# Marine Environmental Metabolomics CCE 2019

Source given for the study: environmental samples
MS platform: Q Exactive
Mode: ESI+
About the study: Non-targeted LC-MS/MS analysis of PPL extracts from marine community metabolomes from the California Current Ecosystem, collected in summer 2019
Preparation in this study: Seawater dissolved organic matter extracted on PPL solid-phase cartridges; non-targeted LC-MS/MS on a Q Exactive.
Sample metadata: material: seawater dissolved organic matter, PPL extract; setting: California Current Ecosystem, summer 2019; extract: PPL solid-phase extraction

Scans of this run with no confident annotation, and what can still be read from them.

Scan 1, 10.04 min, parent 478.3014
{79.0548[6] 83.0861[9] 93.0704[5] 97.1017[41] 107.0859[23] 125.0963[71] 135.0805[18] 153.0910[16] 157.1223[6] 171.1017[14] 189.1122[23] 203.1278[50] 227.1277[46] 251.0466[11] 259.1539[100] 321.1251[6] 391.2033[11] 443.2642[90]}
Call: Ion formula probably C23H44NO9+.
Annotated peaks: 443.2642 C23H39O8+; 259.1539 C13H23O5+; 227.1277 C12H19O4+; 203.1278 C10H19O4+; 189.1122 C9H17O4+; 171.1017 C9H15O3+; 157.1223 C9H17O2+; 153.0910 C9H13O2+; 135.0805 C9H11O+; 125.0963 C8H13O+; 107.0859 C8H11+; 97.1017 C7H13+; 93.0704 C7H9+; 83.0861 C6H11+; 79.0548 C6H7+

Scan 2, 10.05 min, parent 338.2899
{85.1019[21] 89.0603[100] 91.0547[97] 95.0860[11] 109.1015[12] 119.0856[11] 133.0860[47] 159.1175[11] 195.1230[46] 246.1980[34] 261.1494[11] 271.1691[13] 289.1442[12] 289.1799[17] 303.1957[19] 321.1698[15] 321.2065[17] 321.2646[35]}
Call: [M+NH4]+ of C17H36O5; a weak lead is 2-[2-[2-(2-nonoxyethoxy)ethoxy]ethoxy]ethanol, CCCCCCCCCOCCOCCOCCOCCO or something close to it. Confidence 0.51.
Annotated peaks: 321.2646 C17H37O5+; 195.1230 C8H19O5+; 159.1175 C12H15+; 119.0856 C9H11+; 109.1015 C8H13+; 95.0860 C7H11+; 91.0547 C7H7+; 85.1019 C6H13+
Structure candidates for C17H36O5 [M+NH4]+, most likely first: 2-[2-[2-(2-nonoxyethoxy)ethoxy]ethoxy]ethanol, CCCCCCCCCOCCOCCOCCOCCO: 0.34; not listed: 0.66

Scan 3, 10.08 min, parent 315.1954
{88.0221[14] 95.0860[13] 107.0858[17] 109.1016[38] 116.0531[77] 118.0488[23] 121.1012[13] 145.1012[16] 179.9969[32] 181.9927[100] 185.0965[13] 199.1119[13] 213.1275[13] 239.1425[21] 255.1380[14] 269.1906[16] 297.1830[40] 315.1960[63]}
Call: Composition C20H27O3+; not identified further.

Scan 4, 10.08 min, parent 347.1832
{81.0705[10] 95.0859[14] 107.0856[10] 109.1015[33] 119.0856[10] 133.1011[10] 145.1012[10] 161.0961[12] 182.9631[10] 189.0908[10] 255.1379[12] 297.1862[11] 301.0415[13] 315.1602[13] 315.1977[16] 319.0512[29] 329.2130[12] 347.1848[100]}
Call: Ion formula probably C18H28NaO5+. Confidence 0.75.
Annotated peaks: 347.1848 C18H28NaO5+ precursor; 255.1379 C17H19O2+; 189.0908 C12H13O2+; 161.0961 C11H13O+; 145.1012 C11H13+; 133.1011 C10H13+; 119.0856 C9H11+; 109.1015 C8H13+; 107.0856 C8H11+; 95.0859 C7H11+; 81.0705 C6H9+

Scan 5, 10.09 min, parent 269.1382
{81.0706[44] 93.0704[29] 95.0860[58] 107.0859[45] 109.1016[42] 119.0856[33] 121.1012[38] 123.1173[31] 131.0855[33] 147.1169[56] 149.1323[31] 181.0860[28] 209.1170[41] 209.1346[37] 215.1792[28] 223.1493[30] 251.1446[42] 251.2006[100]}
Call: Ion C14H21O5+, likely [M+H]+ of C14H20O5; structure open. This scan alone may not settle the call. Confidence 0.77.
Annotated peaks: 209.1170 C12H17O3+; 181.0860 C10H13O3+; 149.1323 C11H17+; 147.1169 C11H15+; 131.0855 C10H11+; 123.1173 C9H15+; 121.1012 C9H13+; 119.0856 C9H11+; 109.1016 C8H13+; 107.0859 C8H11+; 95.0860 C7H11+; 93.0704 C7H9+; 81.0706 C6H9+

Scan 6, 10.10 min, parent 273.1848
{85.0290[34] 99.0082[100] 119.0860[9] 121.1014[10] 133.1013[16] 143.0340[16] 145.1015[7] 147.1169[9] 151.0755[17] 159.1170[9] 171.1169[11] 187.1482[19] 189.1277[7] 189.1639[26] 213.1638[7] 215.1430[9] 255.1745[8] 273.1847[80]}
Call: Composition C18H25O2+; not identified further. Confidence 0.99.
Annotated peaks: 273.1847 C18H25O2+ precursor; 255.1745 C18H23O+; 215.1430 C15H19O+; 213.1638 C16H21+; 189.1639 C14H21+; 189.1277 C13H17O+; 187.1482 C14H19+; 171.1169 C13H15+; 159.1170 C12H15+; 151.0755 C9H11O2+; 147.1169 C11H15+; 145.1015 C11H13+; 133.1013 C10H13+; 121.1014 C9H13+; 119.0860 C9H11+; 85.0290 C4H5O2+

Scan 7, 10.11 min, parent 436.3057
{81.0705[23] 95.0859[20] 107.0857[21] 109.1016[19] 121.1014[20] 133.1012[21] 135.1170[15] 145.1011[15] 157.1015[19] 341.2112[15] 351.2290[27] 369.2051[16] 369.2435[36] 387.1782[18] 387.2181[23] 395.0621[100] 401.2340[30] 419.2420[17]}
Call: Ion formula probably C25H42NO5+. Confidence 0.85.
Annotated peaks: 369.2435 C24H33O3+; 341.2112 C22H29O3+; 157.1015 C12H13+; 145.1011 C11H13+; 135.1170 C10H15+; 133.1012 C10H13+; 121.1014 C9H13+; 109.1016 C8H13+; 107.0857 C8H11+; 95.0859 C7H11+; 81.0705 C6H9+

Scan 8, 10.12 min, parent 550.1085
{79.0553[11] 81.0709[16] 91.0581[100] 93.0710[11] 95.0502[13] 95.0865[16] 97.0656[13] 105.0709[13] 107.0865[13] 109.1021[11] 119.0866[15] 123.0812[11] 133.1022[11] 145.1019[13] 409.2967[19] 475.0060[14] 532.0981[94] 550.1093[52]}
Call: Small ions: 145.1019 C11H13+, 123.0812 C8H11O+, 97.0656 C6H9O+. Ranked ion formulas (unconfirmed): C28H25NO7PS+, score 0.29.

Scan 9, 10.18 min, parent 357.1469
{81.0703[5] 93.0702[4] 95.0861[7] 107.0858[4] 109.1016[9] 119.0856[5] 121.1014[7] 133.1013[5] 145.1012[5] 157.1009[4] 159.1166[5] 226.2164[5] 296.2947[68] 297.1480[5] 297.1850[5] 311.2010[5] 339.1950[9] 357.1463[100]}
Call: Small ions: 145.1012 C11H13+, 133.1013 C10H13+, 121.1014 C9H13+, 119.0856 C9H11+, 109.1016 C8H13+, 107.0858 C8H11+, 95.0861 C7H11+, 93.0702 C7H9+, 81.0703 C6H9+.

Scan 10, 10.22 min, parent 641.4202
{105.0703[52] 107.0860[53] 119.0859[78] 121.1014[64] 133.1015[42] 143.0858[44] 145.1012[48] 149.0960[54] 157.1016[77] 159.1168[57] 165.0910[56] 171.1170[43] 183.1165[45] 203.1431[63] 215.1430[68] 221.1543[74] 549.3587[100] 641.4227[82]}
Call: Composition C42H57O5+; not identified further. Confidence 0.95.
Annotated peaks: 641.4227 C42H57O5+ precursor; 549.3587 C35H49O5+; 221.1543 C14H21O2+; 215.1430 C15H19O+; 203.1431 C14H19O+; 183.1165 C14H15+; 171.1170 C13H15+; 165.0910 C10H13O2+; 159.1168 C12H15+; 157.1016 C12H13+; 149.0960 C10H13O+; 145.1012 C11H13+; 143.0858 C11H11+; 133.1015 C10H13+; 121.1014 C9H13+; 119.0859 C9H11+; 107.0860 C8H11+; 105.0703 C8H9+
Structure candidates for C42H58O6 [M+H-H2O]+, most likely first: Fucoxanthin, CC(=O)OC1CC(C)(C)C(=C=CC(C)=CC=CC(C)=CC=CC=C(C)C=CC=C(C)C(=O)CC23OC2(C)CC(O)CC3(C)C)C(C)(O)C1: 0.23; not listed: 0.77

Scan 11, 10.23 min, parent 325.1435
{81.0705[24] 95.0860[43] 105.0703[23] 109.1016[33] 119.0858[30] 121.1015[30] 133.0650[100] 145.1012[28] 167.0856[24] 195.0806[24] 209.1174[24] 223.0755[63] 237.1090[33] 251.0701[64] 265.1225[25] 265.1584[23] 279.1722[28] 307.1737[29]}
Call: Ion formula probably C20H21O4+. Confidence 0.81.
Annotated peaks: 265.1225 C18H17O2+; 251.0701 C16H11O3+; 223.0755 C15H11O2+; 209.1174 C12H17O3+; 195.0806 C14H11O+; 167.0856 C13H11+; 145.1012 C11H13+; 133.0650 C9H9O+; 121.1015 C9H13+; 119.0858 C9H11+; 109.1016 C8H13+; 105.0703 C8H9+; 95.0860 C7H11+; 81.0705 C6H9+

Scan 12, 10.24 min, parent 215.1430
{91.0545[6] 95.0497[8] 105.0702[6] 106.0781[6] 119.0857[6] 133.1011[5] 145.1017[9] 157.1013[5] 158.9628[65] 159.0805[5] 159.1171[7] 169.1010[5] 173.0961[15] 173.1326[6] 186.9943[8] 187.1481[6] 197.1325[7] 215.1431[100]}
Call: Composition C15H19O+; not identified further.

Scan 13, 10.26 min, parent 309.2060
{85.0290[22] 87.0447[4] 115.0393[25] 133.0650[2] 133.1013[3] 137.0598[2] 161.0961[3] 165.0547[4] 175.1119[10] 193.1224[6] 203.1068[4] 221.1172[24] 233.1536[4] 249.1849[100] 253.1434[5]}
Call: Ion C18H29O4+, likely [M+H]+ of C18H28O4; structure open. Confidence 0.87.
Annotated peaks: 253.1434 C14H21O4+; 249.1849 C16H25O2+; 233.1536 C15H21O2+; 221.1172 C13H17O3+; 193.1224 C12H17O2+; 175.1119 C12H15O+; 115.0393 C5H7O3+; 87.0447 C4H7O2+; 85.0290 C4H5O2+

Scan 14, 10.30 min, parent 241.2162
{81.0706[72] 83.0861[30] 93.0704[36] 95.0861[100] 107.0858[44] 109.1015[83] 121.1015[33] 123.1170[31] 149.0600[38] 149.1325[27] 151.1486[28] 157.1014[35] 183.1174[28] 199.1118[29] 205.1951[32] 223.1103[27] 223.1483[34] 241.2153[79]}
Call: Ion C15H29O2+, likely [M+H]+ of C15H28O2; structure open. Confidence 0.76.
Annotated peaks: 241.2153 C15H29O2+ precursor; 205.1951 C15H25+; 151.1486 C11H19+; 123.1170 C9H15+; 121.1015 C9H13+; 109.1015 C8H13+; 107.0858 C8H11+; 95.0861 C7H11+; 93.0704 C7H9+; 83.0861 C6H11+; 81.0706 C6H9+

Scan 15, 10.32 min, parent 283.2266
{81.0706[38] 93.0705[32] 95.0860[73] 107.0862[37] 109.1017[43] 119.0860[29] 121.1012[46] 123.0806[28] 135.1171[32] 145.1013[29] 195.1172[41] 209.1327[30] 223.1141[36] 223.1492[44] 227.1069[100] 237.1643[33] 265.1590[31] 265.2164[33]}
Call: Composition C17H31O3+; not identified further. Confidence 0.99.
Annotated peaks: 265.2164 C17H29O2+; 145.1013 C11H13+; 135.1171 C10H15+; 123.0806 C8H11O+; 121.1012 C9H13+; 119.0860 C9H11+; 109.1017 C8H13+; 107.0862 C8H11+; 95.0860 C7H11+; 93.0705 C7H9+; 81.0706 C6H9+

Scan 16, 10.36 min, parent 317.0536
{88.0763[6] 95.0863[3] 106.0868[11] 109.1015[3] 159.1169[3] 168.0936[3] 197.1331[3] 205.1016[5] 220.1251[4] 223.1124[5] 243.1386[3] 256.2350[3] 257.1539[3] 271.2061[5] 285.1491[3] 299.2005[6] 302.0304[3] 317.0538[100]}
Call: Small ions: 109.1015 C8H13+, 106.0868 C4H12NO2+, 95.0863 C7H11+, 88.0763 C4H10NO+.

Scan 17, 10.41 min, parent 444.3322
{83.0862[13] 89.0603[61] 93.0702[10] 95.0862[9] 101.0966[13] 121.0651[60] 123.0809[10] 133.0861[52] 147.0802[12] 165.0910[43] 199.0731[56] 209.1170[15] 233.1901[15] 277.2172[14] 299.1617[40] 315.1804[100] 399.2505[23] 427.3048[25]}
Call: [M+NH4]+ of C24H42O6; a weak lead is CC(C)(C)CC(C)(C)c1ccc(OCCOCCOCCOCCOCCO)cc1 or something close to it. Confidence 0.52.
Annotated peaks: 315.1804 C16H27O6+; 233.1901 C16H25O+; 209.1170 C12H17O3+; 165.0910 C10H13O2+; 147.0802 C10H11O+; 123.0809 C8H11O+; 121.0651 C8H9O+; 101.0966 C6H13O+; 95.0862 C7H11+; 93.0702 C7H9+; 83.0862 C6H11+
Structure candidates for C24H42O6 [M+NH4]+, most likely first: CC(C)(C)CC(C)(C)c1ccc(OCCOCCOCCOCCOCCO)cc1: 0.35; not listed: 0.65

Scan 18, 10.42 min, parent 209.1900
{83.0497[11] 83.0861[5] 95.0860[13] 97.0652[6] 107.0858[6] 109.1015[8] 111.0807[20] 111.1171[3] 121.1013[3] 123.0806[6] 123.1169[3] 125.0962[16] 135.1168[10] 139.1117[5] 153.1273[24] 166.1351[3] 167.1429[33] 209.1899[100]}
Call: Composition C14H25O+; not identified further. Confidence 1.00.
Annotated peaks: 209.1899 C14H25O+ precursor; 167.1429 C11H19O+; 153.1273 C10H17O+; 139.1117 C9H15O+; 135.1168 C10H15+; 125.0962 C8H13O+; 123.1169 C9H15+; 123.0806 C8H11O+; 121.1013 C9H13+; 111.1171 C8H15+; 111.0807 C7H11O+; 109.1015 C8H13+; 107.0858 C8H11+; 97.0652 C6H9O+; 95.0860 C7H11+; 83.0861 C6H11+; 83.0497 C5H7O+
Structure candidates for C14H26O2 [M+H-H2O]+, most likely first: 2,4,7,9-Tetramethyl-5-decyne-4,7-diol, CC(C)CC(C)(O)C#CC(C)(O)CC(C)C: 0.30; not listed: 0.70

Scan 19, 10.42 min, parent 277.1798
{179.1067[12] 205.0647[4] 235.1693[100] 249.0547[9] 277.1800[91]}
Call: Ion C17H25O3+, likely [M+H]+ of C17H24O3; structure open. Confidence 0.73.
Annotated peaks: 277.1800 C17H25O3+ precursor; 235.1693 C15H23O2+; 179.1067 C11H15O2+
Structure candidates for C17H24O3 [M+H]+, most likely first: (3,6-ditert-butyl-2-formylphenyl) acetate, CC(=O)Oc1c(C(C)(C)C)ccc(C(C)(C)C)c1C=O: 0.09; (2,6-ditert-butyl-4-formylphenyl) acetate, CC(=O)Oc1c(C(C)(C)C)cc(C=O)cc1C(C)(C)C: 0.04; CC(=O)OC=C1C=C(C(C)(C)C)C(=O)C(C(C)(C)C)=C1: 0.03; not listed: 0.84

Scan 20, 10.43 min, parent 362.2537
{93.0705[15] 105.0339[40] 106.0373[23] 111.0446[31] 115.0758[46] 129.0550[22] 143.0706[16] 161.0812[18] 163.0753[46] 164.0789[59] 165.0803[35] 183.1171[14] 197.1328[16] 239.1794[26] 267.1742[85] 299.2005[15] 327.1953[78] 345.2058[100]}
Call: Ion C18H36NO6+, likely [M+NH4]+ of C18H32O6; structure open. Some main peaks are unassigned, so the spectrum may be mixed.

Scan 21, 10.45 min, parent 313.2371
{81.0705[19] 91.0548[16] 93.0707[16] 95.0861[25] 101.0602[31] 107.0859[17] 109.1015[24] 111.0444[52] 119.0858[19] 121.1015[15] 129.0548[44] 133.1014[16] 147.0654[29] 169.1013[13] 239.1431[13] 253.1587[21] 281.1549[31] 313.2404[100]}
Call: Ranked ion formulas (unconfirmed): C18H33O4+, score 0.76. The first would be C18H32O4 as [M+H]+. Under C18H33O4+: fragment formulas: 169.1013 C13H13+, 147.0654 C6H11O4+, 133.1014 C10H13+, 129.0548 C6H9O3+, 121.1015 C9H13+, 119.0858 C9H11+, 111.0444 C6H7O2+, 109.1015 C8H13+, 107.0859 C8H11+, 101.0602 C5H9O2+, 95.0861 C7H11+, 93.0707 C7H9+, 91.0548 C7H7+, 81.0705 C6H9+.

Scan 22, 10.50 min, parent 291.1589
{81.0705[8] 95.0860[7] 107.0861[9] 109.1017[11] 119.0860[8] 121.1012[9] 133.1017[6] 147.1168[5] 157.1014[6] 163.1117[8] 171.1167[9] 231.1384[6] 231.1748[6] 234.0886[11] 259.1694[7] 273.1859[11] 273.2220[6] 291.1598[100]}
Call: Ion C17H23O4+, likely [M+H]+ of C17H22O4; structure open. Confidence 0.89.
Annotated peaks: 291.1598 C17H23O4+ precursor; 234.0886 C13H14O4+•; 231.1384 C15H19O2+; 171.1167 C13H15+; 163.1117 C11H15O+; 157.1014 C12H13+; 147.1168 C11H15+; 133.1017 C10H13+; 121.1012 C9H13+; 119.0860 C9H11+; 109.1017 C8H13+; 107.0861 C8H11+; 95.0860 C7H11+; 81.0705 C6H9+

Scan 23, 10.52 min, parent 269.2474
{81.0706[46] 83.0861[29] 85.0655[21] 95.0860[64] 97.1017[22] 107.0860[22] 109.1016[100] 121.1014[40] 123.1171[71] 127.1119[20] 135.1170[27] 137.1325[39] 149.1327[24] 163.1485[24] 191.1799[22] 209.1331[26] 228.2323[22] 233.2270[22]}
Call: Ion C17H33O2+, likely [M+H]+ of C17H32O2; structure open. Confidence 0.80.
Annotated peaks: 233.2270 C17H29+; 191.1799 C14H23+; 137.1325 C10H17+; 135.1170 C10H15+; 127.1119 C8H15O+; 123.1171 C9H15+; 121.1014 C9H13+; 109.1016 C8H13+; 107.0860 C8H11+; 97.1017 C7H13+; 95.0860 C7H11+; 85.0655 C5H9O+; 83.0861 C6H11+; 81.0706 C6H9+

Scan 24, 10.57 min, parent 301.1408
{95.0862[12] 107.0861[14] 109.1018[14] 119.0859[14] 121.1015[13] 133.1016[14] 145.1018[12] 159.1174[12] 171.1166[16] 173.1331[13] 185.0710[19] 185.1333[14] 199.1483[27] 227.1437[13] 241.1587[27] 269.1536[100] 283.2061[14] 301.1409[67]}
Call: Ion C16H22NaO4+, likely [M+Na]+ of C16H22O4; structure open. Confidence 0.90.
Annotated peaks: 301.1409 C16H22NaO4+ precursor; 227.1437 C16H19O+; 199.1483 C15H19+; 185.1333 C14H17+; 173.1331 C13H17+; 171.1166 C13H15+; 159.1174 C12H15+; 145.1018 C11H13+; 133.1016 C10H13+; 121.1015 C9H13+; 119.0859 C9H11+; 109.1018 C8H13+; 107.0861 C8H11+; 95.0862 C7H11+

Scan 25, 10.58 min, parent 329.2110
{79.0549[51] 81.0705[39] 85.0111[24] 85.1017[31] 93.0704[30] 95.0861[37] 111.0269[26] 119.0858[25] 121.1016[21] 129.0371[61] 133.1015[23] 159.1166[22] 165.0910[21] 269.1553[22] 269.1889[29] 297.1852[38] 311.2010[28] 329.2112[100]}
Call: Composition C21H29O3+; not identified further. Confidence 0.99.
Annotated peaks: 329.2112 C21H29O3+ precursor; 311.2010 C21H27O2+; 297.1852 C20H25O2+; 269.1553 C18H21O2+; 165.0910 C10H13O2+; 159.1166 C12H15+; 133.1015 C10H13+; 121.1016 C9H13+; 119.0858 C9H11+; 95.0861 C7H11+; 93.0704 C7H9+; 85.1017 C6H13+; 81.0705 C6H9+; 79.0549 C6H7+
